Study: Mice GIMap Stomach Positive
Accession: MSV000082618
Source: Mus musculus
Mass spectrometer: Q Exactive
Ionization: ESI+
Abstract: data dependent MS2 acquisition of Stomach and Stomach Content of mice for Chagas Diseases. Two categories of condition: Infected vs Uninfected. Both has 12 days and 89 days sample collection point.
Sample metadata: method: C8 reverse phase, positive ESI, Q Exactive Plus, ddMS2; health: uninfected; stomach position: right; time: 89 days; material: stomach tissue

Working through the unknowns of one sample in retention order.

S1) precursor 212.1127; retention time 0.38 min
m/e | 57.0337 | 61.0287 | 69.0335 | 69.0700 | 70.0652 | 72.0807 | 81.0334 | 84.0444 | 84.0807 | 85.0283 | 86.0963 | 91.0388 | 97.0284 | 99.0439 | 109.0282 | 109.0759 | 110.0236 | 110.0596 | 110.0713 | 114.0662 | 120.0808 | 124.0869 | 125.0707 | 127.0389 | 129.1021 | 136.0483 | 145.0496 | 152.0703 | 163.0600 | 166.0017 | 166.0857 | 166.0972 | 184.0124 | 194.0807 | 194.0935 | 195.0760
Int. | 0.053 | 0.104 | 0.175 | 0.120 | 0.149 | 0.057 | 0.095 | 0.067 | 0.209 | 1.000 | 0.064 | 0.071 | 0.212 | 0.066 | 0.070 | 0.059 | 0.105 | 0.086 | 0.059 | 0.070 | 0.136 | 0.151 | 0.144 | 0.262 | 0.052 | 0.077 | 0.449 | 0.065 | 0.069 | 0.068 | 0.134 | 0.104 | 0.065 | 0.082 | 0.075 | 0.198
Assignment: Small ions: 166.0972 C8H12N3O+, 129.1021 C6H13N2O+, 125.0707 C6H9N2O+, 124.0869 C6H10N3+, 114.0662 C4H8N3O+, 110.0713 C5H8N3+, 109.0759 C6H9N2+, 91.0388 C3H7O3+, 72.0807 C4H10N+, 61.0287 C2H5O2+. No formula scored well. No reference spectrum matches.

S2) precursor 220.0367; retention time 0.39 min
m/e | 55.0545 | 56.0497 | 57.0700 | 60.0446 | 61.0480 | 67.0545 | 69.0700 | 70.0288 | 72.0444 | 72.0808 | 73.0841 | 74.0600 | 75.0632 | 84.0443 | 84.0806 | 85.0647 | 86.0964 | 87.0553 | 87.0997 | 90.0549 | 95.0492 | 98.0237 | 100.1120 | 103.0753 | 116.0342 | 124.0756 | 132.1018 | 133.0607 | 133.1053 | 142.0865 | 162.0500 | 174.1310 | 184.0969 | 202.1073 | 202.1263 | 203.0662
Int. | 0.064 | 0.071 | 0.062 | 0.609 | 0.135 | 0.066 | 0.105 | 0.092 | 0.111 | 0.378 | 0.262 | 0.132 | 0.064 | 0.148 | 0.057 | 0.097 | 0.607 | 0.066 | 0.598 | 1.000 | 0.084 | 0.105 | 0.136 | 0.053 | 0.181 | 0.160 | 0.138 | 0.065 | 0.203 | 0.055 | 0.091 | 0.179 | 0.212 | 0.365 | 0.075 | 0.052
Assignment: Ion C9H11KNO3+, likely [M+K]+ of C9H11NO3; structure open.

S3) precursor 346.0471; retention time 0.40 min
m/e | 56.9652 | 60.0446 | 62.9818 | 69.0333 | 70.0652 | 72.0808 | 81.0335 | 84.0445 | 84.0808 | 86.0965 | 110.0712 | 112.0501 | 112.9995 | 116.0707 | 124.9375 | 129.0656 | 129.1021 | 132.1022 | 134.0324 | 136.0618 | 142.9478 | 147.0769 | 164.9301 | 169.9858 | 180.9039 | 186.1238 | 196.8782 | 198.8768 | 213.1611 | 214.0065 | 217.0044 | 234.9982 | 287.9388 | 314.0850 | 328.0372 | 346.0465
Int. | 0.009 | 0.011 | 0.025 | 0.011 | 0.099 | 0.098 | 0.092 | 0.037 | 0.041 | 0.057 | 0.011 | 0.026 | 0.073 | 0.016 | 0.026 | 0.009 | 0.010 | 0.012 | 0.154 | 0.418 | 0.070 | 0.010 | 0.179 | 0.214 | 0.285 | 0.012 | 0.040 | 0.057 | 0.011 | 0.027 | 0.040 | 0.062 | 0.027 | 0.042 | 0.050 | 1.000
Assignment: Neutral losses: H2O to 328.0372. Small ions: 136.0618 C5H6N5+, 112.0501 C4H6N3O+, 86.0965 C5H12N+, 84.0808 C5H10N+, 84.0445 C4H6NO+, 81.0335 C5H5O+, 72.0808 C4H10N+, 70.0652 C4H8N+. Commonly read as 136.0618 (protonated adenine), 70.0652 (proline immonium), though other structures fit. No formula scored well. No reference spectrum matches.

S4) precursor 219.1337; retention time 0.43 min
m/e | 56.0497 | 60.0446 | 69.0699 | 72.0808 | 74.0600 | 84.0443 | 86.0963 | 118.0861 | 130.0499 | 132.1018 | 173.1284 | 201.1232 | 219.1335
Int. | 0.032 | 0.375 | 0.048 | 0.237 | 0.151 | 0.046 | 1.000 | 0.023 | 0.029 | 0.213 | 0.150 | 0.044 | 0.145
ann | - | C2H6NO+ loss of C7H13NO3 | C5H9+ loss of C4H10N2O4 | C4H10N+ loss of C5H9NO4 | C3H8NO+ loss of C6H11NO3 | C4H6NO+ loss of C5H13NO3 | C5H12N+ loss of C4H7NO4 | - | - | C6H14NO2+ loss of C3H5NO2 | C8H17N2O2+ loss of CH2O2 | C9H17N2O3+ loss of H2O | C9H19N2O4+ (precursor)
Assignment: Ion C9H19N2O4+, likely [M+H]+ of C9H18N2O4; structure open.
Candidates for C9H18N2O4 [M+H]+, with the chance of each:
Serylleucine, CC(C)CC(NC(=O)C(N)CO)C(=O)O: 30%
Ser-Ile, CCC(C)C(NC(=O)C(N)CO)C(=O)O: 13%
none of these: 57%

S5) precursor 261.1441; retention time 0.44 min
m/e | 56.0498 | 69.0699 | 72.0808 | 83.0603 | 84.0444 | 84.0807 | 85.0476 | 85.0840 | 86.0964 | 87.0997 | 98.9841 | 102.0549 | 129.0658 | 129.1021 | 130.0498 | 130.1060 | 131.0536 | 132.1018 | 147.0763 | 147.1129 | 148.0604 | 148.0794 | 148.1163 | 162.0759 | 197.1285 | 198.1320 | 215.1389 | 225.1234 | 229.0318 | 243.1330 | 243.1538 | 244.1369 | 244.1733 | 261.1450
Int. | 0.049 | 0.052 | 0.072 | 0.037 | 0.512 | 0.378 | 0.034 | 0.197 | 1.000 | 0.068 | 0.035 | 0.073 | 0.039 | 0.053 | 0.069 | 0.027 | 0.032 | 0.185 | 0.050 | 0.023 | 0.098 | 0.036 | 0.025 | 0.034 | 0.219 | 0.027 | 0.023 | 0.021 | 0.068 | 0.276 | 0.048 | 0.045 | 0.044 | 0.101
ann | C3H6N+ | C5H9+ loss of C6H12N2O5 | C4H10N+ loss of C7H11NO5 | - | C4H6NO+ loss of C7H15NO4 | C5H10N+ loss of C6H11NO5 | - | - | C5H12N+ loss of C6H9NO5 | - | - | C4H8NO2+ loss of C7H13NO3 | - | C6H13N2O+ loss of C5H8O4 | C5H8NO3+ loss of C6H13NO2 | - | - | C6H14NO2+ loss of C5H7NO3 | C5H11N2O3+ loss of C6H10O2 | - | C5H10NO4+ loss of C6H11NO | - | - | - | C10H17N2O2+ loss of CH2O2 + H2O | - | - | - | - | C11H19N2O4+ loss of H2O | - | - | - | C11H21N2O5+ (precursor)
Assignment: Ion C11H21N2O5+, likely [M+H]+ of C11H20N2O5; structure open. Likely class: Carboxylic acids and derivatives. This scan alone may not settle the call.
Candidates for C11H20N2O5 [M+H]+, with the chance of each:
Glu-Leu, CC(C)CC(NC(=O)C(N)CCC(=O)O)C(=O)O: 17%
glutamylisoleucine, CCC(C)C(NC(=O)C(N)CCC(=O)O)C(=O)O: 9%
none of these: 74%

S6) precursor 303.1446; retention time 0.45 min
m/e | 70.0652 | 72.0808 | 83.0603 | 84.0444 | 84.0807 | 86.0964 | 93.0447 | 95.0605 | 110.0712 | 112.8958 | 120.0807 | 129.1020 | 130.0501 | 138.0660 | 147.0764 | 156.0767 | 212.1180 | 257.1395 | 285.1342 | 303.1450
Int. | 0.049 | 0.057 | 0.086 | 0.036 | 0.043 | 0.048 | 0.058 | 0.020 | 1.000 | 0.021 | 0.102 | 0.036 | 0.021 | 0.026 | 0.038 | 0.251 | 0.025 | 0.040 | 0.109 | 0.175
ann | C4H8N+ | C4H10N+ | C4H7N2+ | - | C5H10N+ | C5H12N+ | C5H5N2+ | - | C5H8N3+ loss of C10H11NO3 | - | C8H10N+ loss of C7H9N3O3 | - | - | - | - | C6H10N3O2+ loss of C9H9NO | - | C14H17N4O+ loss of CH2O2 | C15H17N4O2+ loss of H2O | C15H19N4O3+ (precursor)
Assignment: [M+H]+ of C15H18N4O3; a weak lead is Histidinyl-Phenylalanine, NC(Cc1cnc[nH]1)C(=O)NC(Cc1ccccc1)C(=O)O or something close to it.
Candidates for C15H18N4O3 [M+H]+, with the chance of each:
Histidinyl-Phenylalanine, NC(Cc1cnc[nH]1)C(=O)NC(Cc1ccccc1)C(=O)O: 34%
Phe-his, NC(Cc1ccccc1)C(=O)NC(Cc1cnc[nH]1)C(=O)O: 5%
none of these: 61%

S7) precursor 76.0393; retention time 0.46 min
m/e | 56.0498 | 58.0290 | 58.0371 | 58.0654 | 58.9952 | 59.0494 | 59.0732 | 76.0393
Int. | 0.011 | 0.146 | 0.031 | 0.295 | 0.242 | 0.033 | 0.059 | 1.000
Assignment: Composition C2H6NO2+; not identified further.

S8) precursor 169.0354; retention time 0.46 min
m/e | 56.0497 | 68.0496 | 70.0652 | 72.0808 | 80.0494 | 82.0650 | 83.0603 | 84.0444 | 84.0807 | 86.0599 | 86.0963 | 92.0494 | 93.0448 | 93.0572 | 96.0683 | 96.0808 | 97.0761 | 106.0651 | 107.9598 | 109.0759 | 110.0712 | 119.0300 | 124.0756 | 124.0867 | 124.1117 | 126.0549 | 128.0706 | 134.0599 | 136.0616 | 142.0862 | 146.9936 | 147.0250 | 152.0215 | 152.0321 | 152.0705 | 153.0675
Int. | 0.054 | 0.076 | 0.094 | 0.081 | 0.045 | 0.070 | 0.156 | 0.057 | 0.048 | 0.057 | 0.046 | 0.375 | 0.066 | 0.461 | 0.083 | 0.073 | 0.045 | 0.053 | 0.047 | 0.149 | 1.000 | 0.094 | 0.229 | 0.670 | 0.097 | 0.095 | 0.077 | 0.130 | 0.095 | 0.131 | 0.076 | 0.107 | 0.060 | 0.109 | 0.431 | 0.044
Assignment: Composition C5H5N4O3+; not identified further. This scan alone may not settle the call. Much of the strong signal is not assigned to this ion.
